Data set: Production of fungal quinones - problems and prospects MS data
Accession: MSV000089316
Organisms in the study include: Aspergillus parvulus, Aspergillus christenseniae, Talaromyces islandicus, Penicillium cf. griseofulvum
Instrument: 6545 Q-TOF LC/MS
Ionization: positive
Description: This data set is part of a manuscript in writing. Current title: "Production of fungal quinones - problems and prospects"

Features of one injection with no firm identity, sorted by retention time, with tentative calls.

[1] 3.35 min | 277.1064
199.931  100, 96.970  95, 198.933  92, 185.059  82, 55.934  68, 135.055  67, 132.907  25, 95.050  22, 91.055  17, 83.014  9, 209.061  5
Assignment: Low-mass fragments fit 95.050 C6H7O+, 91.055 C7H7+, 83.014 C4H3O2+.

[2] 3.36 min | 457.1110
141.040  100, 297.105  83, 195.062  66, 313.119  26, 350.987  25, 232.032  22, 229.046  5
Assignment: Ranked ion formulas (unconfirmed): C18H21N2O12+ (score 0.13, explains 89%).

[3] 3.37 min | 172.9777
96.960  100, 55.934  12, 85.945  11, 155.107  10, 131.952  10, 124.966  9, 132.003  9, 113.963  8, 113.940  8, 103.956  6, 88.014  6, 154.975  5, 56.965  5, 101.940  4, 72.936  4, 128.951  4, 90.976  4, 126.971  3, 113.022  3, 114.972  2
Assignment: Likely inorganic or metal-containing ion.

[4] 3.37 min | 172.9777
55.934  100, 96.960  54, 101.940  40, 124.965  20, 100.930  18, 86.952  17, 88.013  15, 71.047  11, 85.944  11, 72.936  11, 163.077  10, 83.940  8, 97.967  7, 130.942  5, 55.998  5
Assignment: Likely inorganic or metal-containing ion.

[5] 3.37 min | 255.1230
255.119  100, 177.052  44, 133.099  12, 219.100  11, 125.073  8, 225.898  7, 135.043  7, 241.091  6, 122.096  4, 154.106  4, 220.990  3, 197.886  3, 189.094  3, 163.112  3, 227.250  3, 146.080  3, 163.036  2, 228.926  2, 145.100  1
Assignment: Neutral losses: 2 H2O to 219.100. Low-mass fragments fit 122.096 C8H12N+.

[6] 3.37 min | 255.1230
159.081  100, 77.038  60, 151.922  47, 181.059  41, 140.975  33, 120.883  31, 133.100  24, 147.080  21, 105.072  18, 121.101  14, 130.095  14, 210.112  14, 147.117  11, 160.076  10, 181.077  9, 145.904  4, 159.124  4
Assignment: Likely formula C13H18O5 ([M+H]+, ion C13H19O5+). A better scan would help confirm this.
Peak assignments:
- 159.081: C11H11O+
- 147.117: C11H15+
- 147.080: C10H11O+
- 133.100: C10H13+
- 121.101: C9H13+
- 77.038: C6H5+

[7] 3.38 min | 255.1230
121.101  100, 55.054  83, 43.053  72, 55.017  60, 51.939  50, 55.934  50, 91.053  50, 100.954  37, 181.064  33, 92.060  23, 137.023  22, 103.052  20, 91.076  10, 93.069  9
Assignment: Likely formula C13H18O5 ([M+H]+, ion C13H19O5+). A better scan would help confirm this.
Peak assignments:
- 137.023: C7H5O3+
- 121.101: C9H13+
- 93.069: C7H9+
- 91.076: C4H11O2+
- 91.053: C7H7+
- 55.054: C4H7+
- 55.017: C3H3O+
- 43.053: C3H7+

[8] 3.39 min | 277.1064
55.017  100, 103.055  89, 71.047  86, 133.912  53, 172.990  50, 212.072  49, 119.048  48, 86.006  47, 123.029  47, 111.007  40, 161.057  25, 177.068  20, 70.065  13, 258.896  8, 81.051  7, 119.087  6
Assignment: Low-mass fragments fit 111.007 C5H3O3+, 70.065 C4H8N+, 55.017 C3H3O+.

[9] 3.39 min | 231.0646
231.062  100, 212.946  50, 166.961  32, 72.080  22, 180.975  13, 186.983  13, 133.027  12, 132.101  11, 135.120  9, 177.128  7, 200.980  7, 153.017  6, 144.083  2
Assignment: Neutral losses: C6H6 to 153.017. Low-mass fragments fit 72.080 C4H10N+.

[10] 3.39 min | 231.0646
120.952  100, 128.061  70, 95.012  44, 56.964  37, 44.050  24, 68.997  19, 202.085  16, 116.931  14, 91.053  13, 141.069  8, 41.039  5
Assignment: Low-mass fragments fit 141.069 C11H9+, 95.012 C5H3O2+, 44.050 C2H6N+, 41.039 C3H5+.

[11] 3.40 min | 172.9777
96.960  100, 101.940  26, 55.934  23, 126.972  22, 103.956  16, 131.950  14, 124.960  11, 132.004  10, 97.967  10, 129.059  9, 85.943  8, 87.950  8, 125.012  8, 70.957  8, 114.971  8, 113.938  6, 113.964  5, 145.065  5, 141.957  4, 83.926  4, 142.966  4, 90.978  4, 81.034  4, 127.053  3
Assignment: Likely inorganic or metal-containing ion.

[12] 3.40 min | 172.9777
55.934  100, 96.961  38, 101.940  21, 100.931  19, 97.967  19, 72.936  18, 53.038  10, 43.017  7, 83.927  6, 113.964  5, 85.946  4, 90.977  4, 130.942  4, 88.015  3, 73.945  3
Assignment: Likely inorganic or metal-containing ion.

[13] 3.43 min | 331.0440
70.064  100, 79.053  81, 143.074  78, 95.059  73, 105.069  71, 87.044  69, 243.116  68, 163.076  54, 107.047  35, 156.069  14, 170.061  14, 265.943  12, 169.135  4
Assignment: Low-mass fragments fit 87.044 C4H7O2+, 70.064 C4H8N+.

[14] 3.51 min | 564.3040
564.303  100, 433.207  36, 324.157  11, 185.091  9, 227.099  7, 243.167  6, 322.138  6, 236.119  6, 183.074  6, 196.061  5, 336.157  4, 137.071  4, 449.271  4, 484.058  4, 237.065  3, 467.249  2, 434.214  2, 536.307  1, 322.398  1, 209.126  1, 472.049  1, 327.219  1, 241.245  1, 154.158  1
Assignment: Likely formula C27H41N5O8 ([M+H]+, ion C27H42N5O8+). A better scan would help confirm this.
Structure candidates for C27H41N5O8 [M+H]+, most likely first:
- CCC(C)C1NC(=O)C2CCCCN2C(=O)C2CCCN2C(=O)CC(C(=O)O)NC(=O)C2CC(CCN2)OC1=O (0.19)
- none of these (0.81)
Peak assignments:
- 564.303: C27H42N5O8+ precursor
- 536.307: C26H42N5O7+
- 467.249: C22H35N4O7+
- 322.138: C15H20N3O5+
- 237.065: C14H9N2O2+
- 185.091: C8H13N2O3+
- 137.071: C7H9N2O+

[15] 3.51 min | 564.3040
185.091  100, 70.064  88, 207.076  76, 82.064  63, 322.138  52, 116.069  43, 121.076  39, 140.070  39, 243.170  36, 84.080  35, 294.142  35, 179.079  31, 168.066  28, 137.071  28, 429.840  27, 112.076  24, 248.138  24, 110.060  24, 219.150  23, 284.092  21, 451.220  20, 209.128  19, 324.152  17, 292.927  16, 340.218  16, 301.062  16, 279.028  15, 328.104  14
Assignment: [M+H]+ of C27H41N5O8; a weak lead is CCC(C)C1NC(=O)C2CCCCN2C(=O)C2CCCN2C(=O)CC(C(=O)O)NC(=O)C2CC(CCN2)OC1=O or something close to it.
Structure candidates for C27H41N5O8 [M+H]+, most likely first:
- CCC(C)C1NC(=O)C2CCCCN2C(=O)C2CCCN2C(=O)CC(C(=O)O)NC(=O)C2CC(CCN2)OC1=O (0.23)
- none of these (0.77)
Peak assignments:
- 340.218: C12H30N5O6+
- 322.138: C15H20N3O5+
- 248.138: C13H18N3O2+
- 243.170: C12H23N2O3+
- 219.150: C13H19N2O+
- 209.128: C11H17N2O2+
- 207.076: C10H11N2O3+
- 185.091: C8H13N2O3+
- 168.066: C8H10NO3+
- 140.070: C7H10NO2+
- 137.071: C7H9N2O+
- 121.076: C7H9N2+
- 116.069: C5H10NO2+
- 112.076: C6H10NO+
- 110.060: C6H8NO+
- 84.080: C5H10N+
- 82.064: C5H8N+
- 70.064: C4H8N+

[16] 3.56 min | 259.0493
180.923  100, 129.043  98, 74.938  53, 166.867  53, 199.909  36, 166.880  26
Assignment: Composition C14H8N2NaO2+; not identified further. Another ion of the same compound would help confirm this. Some main peaks are unassigned, so the spectrum may be mixed.

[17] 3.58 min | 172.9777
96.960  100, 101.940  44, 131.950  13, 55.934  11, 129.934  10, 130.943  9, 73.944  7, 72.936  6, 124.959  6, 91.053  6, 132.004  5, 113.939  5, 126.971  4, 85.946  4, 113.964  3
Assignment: Likely inorganic or metal-containing ion.

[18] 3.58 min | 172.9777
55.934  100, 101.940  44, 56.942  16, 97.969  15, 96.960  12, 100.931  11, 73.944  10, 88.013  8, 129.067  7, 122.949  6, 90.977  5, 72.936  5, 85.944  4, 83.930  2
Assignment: Likely inorganic or metal-containing ion.

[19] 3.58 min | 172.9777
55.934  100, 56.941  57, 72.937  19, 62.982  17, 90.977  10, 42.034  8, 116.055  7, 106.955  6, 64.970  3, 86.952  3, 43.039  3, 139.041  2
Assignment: Likely inorganic or metal-containing ion.
